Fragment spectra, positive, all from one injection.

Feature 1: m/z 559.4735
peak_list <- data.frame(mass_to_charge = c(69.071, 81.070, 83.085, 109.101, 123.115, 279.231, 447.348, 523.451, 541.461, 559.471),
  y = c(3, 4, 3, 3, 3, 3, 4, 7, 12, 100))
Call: Tentative composition C36H63O4+. Confidence 0.85.
Peak formulas, by exact mass: 69.071 C5H9+ | 81.070 C6H9+ | 83.085 C6H11+ | 109.101 C8H13+ | 279.231 C18H31O2+ | 447.348 C28H47O4+ | 523.451 C36H59O2+ (2 H2O lost) | 541.461 C36H61O3+ (H2O lost) | 559.471 precursor

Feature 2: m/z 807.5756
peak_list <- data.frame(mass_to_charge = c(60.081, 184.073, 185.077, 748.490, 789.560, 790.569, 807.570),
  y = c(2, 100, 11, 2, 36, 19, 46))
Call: Likely the lipid PC 38:6 (C46H80NO8P, [M+H]+). What was isolated is the M+1 isotope of that ion. Confidence 0.85.

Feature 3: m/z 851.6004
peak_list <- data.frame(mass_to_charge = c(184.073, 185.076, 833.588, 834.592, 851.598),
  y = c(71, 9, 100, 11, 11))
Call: Tentative composition C48H85NO9P+. What was isolated is the M+1 isotope of that ion.

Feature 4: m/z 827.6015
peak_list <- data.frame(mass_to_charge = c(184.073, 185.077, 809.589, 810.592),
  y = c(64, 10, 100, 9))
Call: Likely the lipid PC 38:4;O (C46H84NO9P, [M+H]+). What was isolated is the M+1 isotope of that ion. Confidence 0.77.

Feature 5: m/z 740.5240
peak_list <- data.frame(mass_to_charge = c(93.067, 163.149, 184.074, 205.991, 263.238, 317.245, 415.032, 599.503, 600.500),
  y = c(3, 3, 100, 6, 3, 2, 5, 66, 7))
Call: Tentative composition C41H75NO8P+. The call may need more than this one scan.

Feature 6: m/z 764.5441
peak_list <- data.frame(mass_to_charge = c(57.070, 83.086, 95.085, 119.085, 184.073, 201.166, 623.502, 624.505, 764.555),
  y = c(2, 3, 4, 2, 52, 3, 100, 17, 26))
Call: A weak lead: PS 34:0, C40H78NO10P, [M+H]+. Confidence 0.51.
Peak formulas, by exact mass: 184.073 C5H15NO4P+ | 623.502 C34H72O7P+

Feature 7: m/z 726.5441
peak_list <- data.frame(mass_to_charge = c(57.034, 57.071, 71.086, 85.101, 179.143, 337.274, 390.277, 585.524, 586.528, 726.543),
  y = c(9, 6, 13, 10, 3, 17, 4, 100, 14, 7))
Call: Precursor loses C2H8NO4P to 585.524. Small ions: 85.101 C6H13+, 71.086 C5H11+, 57.034 C3H5O+.

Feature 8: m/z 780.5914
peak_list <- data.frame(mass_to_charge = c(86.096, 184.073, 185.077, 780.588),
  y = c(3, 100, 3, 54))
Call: C45H83NO7P+; most likely C45H82NO7P as [M+H]+. No structure assigned. Class: Glycerophospholipids. Confidence 0.90.
Peak formulas, by exact mass: 184.073 C5H15NO4P+ | 780.588 precursor

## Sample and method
Organism or sample type: Homo sapiens
Instrument: 6545 Q-TOF LC/MS
Study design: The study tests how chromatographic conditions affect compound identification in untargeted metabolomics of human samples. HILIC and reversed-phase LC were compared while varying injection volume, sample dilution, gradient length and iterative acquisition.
Dose: 25 uL injection
Dataset: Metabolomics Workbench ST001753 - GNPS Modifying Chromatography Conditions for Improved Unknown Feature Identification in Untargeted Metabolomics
Keywords: GNPS
